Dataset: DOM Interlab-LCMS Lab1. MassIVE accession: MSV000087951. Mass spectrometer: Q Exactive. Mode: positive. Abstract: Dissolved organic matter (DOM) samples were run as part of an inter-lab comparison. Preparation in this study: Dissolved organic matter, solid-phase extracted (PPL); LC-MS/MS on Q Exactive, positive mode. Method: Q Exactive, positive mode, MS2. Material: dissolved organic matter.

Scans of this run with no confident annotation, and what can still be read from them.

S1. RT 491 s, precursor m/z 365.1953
365.196[100] (C20H29O6+ precursor)
348.190[10]
347.187[18]
333.171[17]
319.146[10]
315.160[18] (C19H23O4+)
305.176[9]
301.181[10]
301.139[12]
287.165[21] (C18H23O3+)
273.149[15] (C17H21O3+)
273.114[10]
269.155[11]
259.170[9] (C17H23O2+)
255.139[11] (C17H19O2+)
245.155[10] (C16H21O2+)
245.117[14] (C15H17O3+)
241.160[11] (C17H21O+)
241.123[11]
231.138[11] (C15H19O2+)
231.102[9] (C14H15O3+)
227.144[9] (C16H19O+)
227.108[10]
187.112[9] (C13H15O+)
185.097[9] (C13H13O+)
173.133[9] (C13H17+)
157.102[11] (C12H13+)
135.081[9] (C9H11O+)
123.081[15] (C8H11O+)
121.102[12] (C9H13+)
119.086[11] (C9H11+)
109.101[9] (C8H13+)
107.086[9] (C8H11+)
95.086[9] (C7H11+)
95.049[9] (C6H7O+)
81.070[9] (C6H9+)
Interpretation: Best ion formula, uncertain: C20H29O6+. Estimated probability 0.70.

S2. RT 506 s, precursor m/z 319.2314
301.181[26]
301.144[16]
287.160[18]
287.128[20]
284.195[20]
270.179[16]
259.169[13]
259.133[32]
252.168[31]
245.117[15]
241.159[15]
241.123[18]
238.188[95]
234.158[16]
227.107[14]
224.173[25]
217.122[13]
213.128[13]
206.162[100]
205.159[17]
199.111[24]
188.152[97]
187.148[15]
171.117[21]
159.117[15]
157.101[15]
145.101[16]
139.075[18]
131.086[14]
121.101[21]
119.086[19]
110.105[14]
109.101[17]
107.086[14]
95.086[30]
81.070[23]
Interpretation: Best ion formula, uncertain: C16H32NO5+. The selected precursor is its M+1 isotope peak.

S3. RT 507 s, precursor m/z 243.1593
229.144[100] (C12H21O4+)
211.133[16] (C12H19O3+)
193.122[14] (C12H17O2+)
175.112[20] (C12H15O+)
165.127[38] (C11H17O+)
157.101[15] (C12H13+)
147.117[85] (C11H15+)
133.101[6] (C10H13+)
129.070[2]
123.117[14] (C9H15+)
121.101[9] (C9H13+)
119.086[12] (C9H11+)
109.065[3]
107.086[5] (C8H11+)
105.070[13] (C8H9+)
97.065[4] (C6H9O+)
95.086[2]
93.070[3]
91.054[9] (C7H7+)
81.070[16] (C6H9+)
79.054[3]
Interpretation: Tentatively the lipid FA 12:2;O2 methyl ester (C13H22O4, [M+H]+). Estimated probability 0.55.

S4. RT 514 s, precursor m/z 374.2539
339.217[18] (C19H31O5+)
325.202[13] (C18H29O5+)
325.164[20]
321.207[22] (C19H29O4+)
314.139[100]
307.190[51] (C18H27O4+)
293.212[15] (C18H29O3+)
293.138[16]
289.180[55] (C18H25O3+)
279.196[14] (C17H27O3+)
271.170[13] (C18H23O2+)
261.185[90] (C17H25O2+)
255.252[22]
247.132[13]
243.175[24] (C17H23O+)
233.117[17]
232.098[21]
225.164[11] (C17H21+)
187.112[11] (C13H15O+)
167.107[15] (C10H15O2+)
161.096[11] (C11H13O+)
159.118[11] (C12H15+)
153.092[11] (C9H13O2+)
149.096[11] (C10H13O+)
145.101[15] (C11H13+)
133.101[13] (C10H13+)
131.086[13] (C10H11+)
125.096[14] (C8H13O+)
125.060[11] (C7H9O2+)
121.101[20] (C9H13+)
119.086[13] (C9H11+)
111.044[15] (C6H7O2+)
109.101[19] (C8H13+)
107.086[17] (C8H11+)
95.086[21] (C7H11+)
81.070[16] (C6H9+)
Interpretation: Likely formula C19H32O6 ([M+NH4]+, ion C19H36NO6+). Estimated probability 0.99.

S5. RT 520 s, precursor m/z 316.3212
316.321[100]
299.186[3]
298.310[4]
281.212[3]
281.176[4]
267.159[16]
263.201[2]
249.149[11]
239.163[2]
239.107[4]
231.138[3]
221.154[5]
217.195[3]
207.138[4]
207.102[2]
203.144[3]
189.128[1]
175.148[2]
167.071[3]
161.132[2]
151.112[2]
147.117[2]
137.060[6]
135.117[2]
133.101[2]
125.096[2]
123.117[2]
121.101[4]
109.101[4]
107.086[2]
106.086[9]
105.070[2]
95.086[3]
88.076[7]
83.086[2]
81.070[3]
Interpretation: Best ion formula, uncertain: C19H42NO2+. This spectrum alone may not be enough to confirm it.

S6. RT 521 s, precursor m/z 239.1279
239.128[15] (C13H19O4+ precursor)
221.153[4]
211.169[44]
207.139[11]
207.102[9] (C12H15O3+)
203.180[2]
193.159[4]
189.128[3]
183.102[3]
179.143[14]
179.107[4] (C11H15O2+)
175.148[4]
165.128[2]
165.091[100] (C10H13O2+)
161.133[10] (C12H17+)
151.112[3]
147.117[3]
137.096[8] (C9H13O+)
135.117[3]
133.101[5] (C10H13+)
123.117[3]
123.081[6] (C8H11O+)
121.101[5] (C9H13+)
119.086[5] (C9H11+)
109.101[5] (C8H13+)
109.065[6] (C7H9O+)
107.086[3]
105.070[4]
97.101[2]
97.065[2]
95.086[8] (C7H11+)
95.049[2]
93.070[3]
83.086[3]
83.049[3]
81.070[7] (C6H9+)
Interpretation: Likely formula C13H18O4 ([M+H]+, ion C13H19O4+). Estimated probability 0.82.

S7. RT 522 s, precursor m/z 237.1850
237.185[32] (C15H25O2+ precursor)
219.175[18] (C15H23O+)
205.123[100]
205.088[13]
201.164[6] (C15H21+)
187.112[4]
179.143[13] (C12H19O+)
177.164[17] (C13H21+)
177.128[53] (C12H17O+)
177.093[4]
175.148[9] (C13H19+)
163.112[8] (C11H15O+)
161.133[15] (C12H17+)
159.117[16] (C12H15+)
151.112[10] (C10H15O+)
149.133[9] (C11H17+)
149.096[6] (C10H13O+)
145.101[5]
137.096[15] (C9H13O+)
135.117[10] (C10H15+)
135.081[4]
133.101[7] (C10H13+)
125.096[4]
123.117[4]
123.081[4] (C8H11O+)
123.044[5] (C7H7O2+)
121.101[18] (C9H13+)
119.086[7] (C9H11+)
115.039[6]
111.081[6] (C7H11O+)
109.101[17] (C8H13+)
107.086[15] (C8H11+)
105.070[4]
95.086[12] (C7H11+)
93.070[5] (C7H9+)
81.070[5] (C6H9+)
Interpretation: Composition C15H25O2+; not identified further. Estimated probability 1.00.

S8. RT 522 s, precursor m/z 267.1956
267.196[100] (C16H27O3+ precursor)
249.185[53] (C16H25O2+)
249.148[25]
239.201[52] (C15H27O2+)
235.169[21] (C15H23O2+)
235.133[74]
221.190[38] (C15H25O+)
217.123[29]
207.138[64] (C13H19O2+)
203.180[48] (C15H23+)
191.143[22] (C13H19O+)
189.128[39] (C13H17O+)
175.112[22]
165.127[22] (C11H17O+)
165.091[25] (C10H13O2+)
161.133[50] (C12H17+)
151.112[27] (C10H15O+)
147.117[52] (C11H15+)
137.096[35] (C9H13O+)
135.117[22] (C10H15+)
133.101[56] (C10H13+)
123.117[25] (C9H15+)
123.081[36] (C8H11O+)
121.101[41] (C9H13+)
119.086[36] (C9H11+)
111.117[21] (C8H15+)
111.081[23] (C7H11O+)
111.044[29] (C6H7O2+)
109.101[68] (C8H13+)
107.086[42] (C8H11+)
105.070[23] (C8H9+)
97.101[34] (C7H13+)
95.086[69] (C7H11+)
93.070[32] (C7H9+)
83.086[27] (C6H11+)
81.070[46] (C6H9+)
Interpretation: Composition C16H27O3+; not identified further. Estimated probability 1.00.

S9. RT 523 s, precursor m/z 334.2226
317.169[37]
303.180[14] (C15H27O6+)
299.163[28]
271.169[20]
267.159[17] (C15H23O4+)
255.196[16] (C15H27O3+)
239.165[20] (C14H23O3+)
235.133[15] (C14H19O3+)
207.139[39] (C13H19O2+)
203.128[37] (C10H19O4+)
189.068[14]
175.097[19] (C8H15O4+)
171.138[22] (C10H19O2+)
171.117[14] (C13H15+)
161.133[20] (C12H17+)
161.081[45] (C7H13O4+)
157.123[29] (C9H17O2+)
157.086[17] (C8H13O3+)
147.065[23] (C6H11O4+)
143.071[74] (C7H11O3+)
139.112[48] (C9H15O+)
129.091[58] (C7H13O2+)
129.055[41] (C6H9O3+)
125.096[37] (C8H13O+)
125.060[25] (C7H9O2+)
121.101[20] (C9H13+)
115.076[100] (C6H11O2+)
111.081[26] (C7H11O+)
111.044[77] (C6H7O2+)
107.086[14] (C8H11+)
101.060[24] (C5H9O2+)
97.101[24] (C7H13+)
97.065[16] (C6H9O+)
95.086[23] (C7H11+)
83.049[15] (C5H7O+)
81.070[19] (C6H9+)
Interpretation: Likely formula C16H28O6 ([M+NH4]+, ion C16H32NO6+). Estimated probability 0.89.

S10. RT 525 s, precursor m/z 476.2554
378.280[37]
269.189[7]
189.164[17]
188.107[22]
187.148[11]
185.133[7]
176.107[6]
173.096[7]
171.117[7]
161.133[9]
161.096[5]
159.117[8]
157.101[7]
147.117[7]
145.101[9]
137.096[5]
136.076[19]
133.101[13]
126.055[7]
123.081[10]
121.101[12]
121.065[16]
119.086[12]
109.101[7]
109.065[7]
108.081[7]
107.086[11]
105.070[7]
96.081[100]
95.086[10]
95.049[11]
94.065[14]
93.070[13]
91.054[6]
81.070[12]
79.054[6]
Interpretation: Low-mass fragments fit 171.117 C13H15+, 161.133 C12H17+, 159.117 C12H15+, 157.101 C12H13+, 147.117 C11H15+, 145.101 C11H13+, 137.096 C9H13O+, 136.076 C8H10NO+, 133.101 C10H13+, 126.055 C6H8NO2+, 123.081 C8H11O+, 121.101 C9H13+, 121.065 C8H9O+, 119.086 C9H11+, 109.101 C8H13+, 109.065 C7H9O+, 108.081 C7H10N+, 107.086 C8H11+, 105.070 C8H9+, 96.081 C6H10N+, 95.086 C7H11+, 95.049 C6H7O+, 94.065 C6H8N+, 93.070 C7H9+, 91.054 C7H7+, 81.070 C6H9+, 79.054 C6H7+. Often a marker: 136.076 (tyrosine immonium); isomers are possible. Formula: undetermined. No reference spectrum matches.

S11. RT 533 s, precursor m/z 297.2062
279.195[32] (C17H27O3+)
265.179[48] (C16H25O3+)
265.146[51]
261.185[40] (C17H25O2+)
251.164[33] (C15H23O3+)
247.170[43] (C16H23O2+)
247.133[56]
233.117[52]
219.138[72] (C14H19O2+)
215.107[81]
205.123[57]
201.164[52] (C15H21+)
187.112[70]
169.101[46]
163.112[47] (C11H15O+)
159.117[59] (C12H15+)
153.091[59] (C9H13O2+)
145.101[56] (C11H13+)
143.071[33] (C7H11O3+)
139.075[85] (C8H11O2+)
137.096[36] (C9H13O+)
135.117[54] (C10H15+)
135.081[35] (C9H11O+)
133.101[34] (C10H13+)
129.055[40] (C6H9O3+)
126.022[77]
123.081[45] (C8H11O+)
121.101[58] (C9H13+)
119.086[41] (C9H11+)
115.076[35] (C6H11O2+)
111.044[47] (C6H7O2+)
109.102[62] (C8H13+)
107.086[57] (C8H11+)
95.086[100] (C7H11+)
93.070[38] (C7H9+)
81.070[77] (C6H9+)
Interpretation: Best ion formula, uncertain: C17H29O4+. Estimated probability 0.52.

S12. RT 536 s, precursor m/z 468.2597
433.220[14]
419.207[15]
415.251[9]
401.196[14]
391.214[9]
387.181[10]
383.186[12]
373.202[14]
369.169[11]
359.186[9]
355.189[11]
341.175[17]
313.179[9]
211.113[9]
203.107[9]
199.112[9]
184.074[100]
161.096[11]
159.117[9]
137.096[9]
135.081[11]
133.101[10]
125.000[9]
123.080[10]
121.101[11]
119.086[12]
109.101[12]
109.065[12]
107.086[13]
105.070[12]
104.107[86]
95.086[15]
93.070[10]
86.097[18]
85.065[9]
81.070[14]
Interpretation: Candidate ion formulas, none certain: C24H38NO8+ 0.76. Under C24H38NO8+: main product ions: 419.207 C23H31O7+, 401.196 C23H29O6+, 387.181 C22H27O6+, 383.186 C23H27O5+, 373.202 C22H29O5+, 369.169 C22H25O5+, 359.186 C21H27O5+, 341.175 C21H25O4+, 211.113 C15H15O+, 203.107 C13H15O2+, 199.112 C14H15O+, 161.096 C11H13O+, 159.117 C12H15+, 137.096 C9H13O+, 135.081 C9H11O+, 133.101 C10H13+, 123.080 C8H11O+, 121.101 C9H13+, 119.086 C9H11+, 109.101 C8H13+, 109.065 C7H9O+, 107.086 C8H11+, 105.070 C8H9+, 95.086 C7H11+, 93.070 C7H9+, 85.065 C5H9O+, 81.070 C6H9+. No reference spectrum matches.

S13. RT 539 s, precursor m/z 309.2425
309.242[14] (C19H33O3+ precursor)
291.196[35]
291.159[17]
277.216[38] (C18H29O2+)
277.180[100]
277.146[19]
277.120[23]
259.170[36]
249.149[23]
231.174[21] (C16H23O+)
231.139[26]
217.123[30]
189.128[16]
175.112[16]
171.117[24]
151.112[21] (C10H15O+)
151.076[29] (C9H11O2+)
149.096[16] (C10H13O+)
147.117[18] (C11H15+)
145.101[16] (C11H13+)
137.096[15] (C9H13O+)
135.117[15] (C10H15+)
133.101[19] (C10H13+)
131.086[16] (C10H11+)
129.091[27] (C7H13O2+)
123.081[28] (C8H11O+)
121.102[31] (C9H13+)
119.086[23] (C9H11+)
109.101[23] (C8H13+)
109.065[21] (C7H9O+)
107.086[26] (C8H11+)
105.070[15] (C8H9+)
99.081[17] (C6H11O+)
95.086[28] (C7H11+)
93.070[22] (C7H9+)
81.070[17] (C6H9+)
Interpretation: Best ion formula, uncertain: C19H33O3+. Estimated probability 0.82.

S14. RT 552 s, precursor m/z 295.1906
295.189[2] (C17H27O4+ precursor)
277.216[3]
277.180[4]
263.164[6] (C16H23O3+)
263.128[2]
245.154[4] (C16H21O2+)
235.170[3]
221.045[25]
218.126[2]
217.159[3]
203.143[2]
203.107[3]
175.111[3]
163.039[17]
161.096[2]
159.117[2]
149.024[100] (C8H5O3+)
147.117[2]
133.101[3]
123.080[4]
121.101[4]
119.086[3]
109.101[4]
107.086[3]
95.086[3]
93.070[2]
Interpretation: Likely formula C17H26O4 ([M+H]+, ion C17H27O4+). Estimated probability 0.85.

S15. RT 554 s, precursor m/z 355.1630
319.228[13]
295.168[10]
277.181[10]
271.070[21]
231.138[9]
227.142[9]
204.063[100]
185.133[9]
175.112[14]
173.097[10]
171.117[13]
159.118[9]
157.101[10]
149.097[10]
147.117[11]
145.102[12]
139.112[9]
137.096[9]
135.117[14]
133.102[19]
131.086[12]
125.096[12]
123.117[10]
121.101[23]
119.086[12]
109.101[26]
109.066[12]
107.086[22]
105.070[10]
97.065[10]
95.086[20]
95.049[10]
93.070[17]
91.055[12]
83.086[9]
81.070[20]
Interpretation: Low-mass fragments fit 171.117 C13H15+, 157.101 C12H13+, 149.097 C10H13O+, 147.117 C11H15+, 145.102 C11H13+, 139.112 C9H15O+, 137.096 C9H13O+, 135.117 C10H15+, 133.102 C10H13+, 131.086 C10H11+, 125.096 C8H13O+, 123.117 C9H15+, 121.101 C9H13+, 119.086 C9H11+, 109.101 C8H13+, 107.086 C8H11+, 105.070 C8H9+, 97.065 C6H9O+, 95.086 C7H11+, 95.049 C6H7O+, 91.055 C7H7+, 83.086 C6H11+, 81.070 C6H9+. Formula: undetermined. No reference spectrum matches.
